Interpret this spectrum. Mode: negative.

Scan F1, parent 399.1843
79.9573 | 47
95.9522 | 9
96.9601 | 60 <HO4S->
399.1842 | 1000 <C20H31O6S- (precursor)>
Annotation: C20H31O6S-; most likely C20H32O6S as [M-H]-. No structure assigned. Class: Prenol lipids. (p = 0.86). CE 27.5.
Chance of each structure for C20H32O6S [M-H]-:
CC1C(OS(=O)(=O)O)CCC2(C)C1CCC1(C)C(C3CCC(=O)O3)CCC12 0.37
(4-decylphenyl) 3-sulfooxybutanoate, CCCCCCCCCCc1ccc(OC(=O)CC(C)OS(=O)(=O)O)cc1 0.07
something else 0.56

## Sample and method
Organism listed for the study: Canna indica
MS platform: Q Exactive
Title: Reference metabolome of Canna indica, several tissues, redundant spectra removed
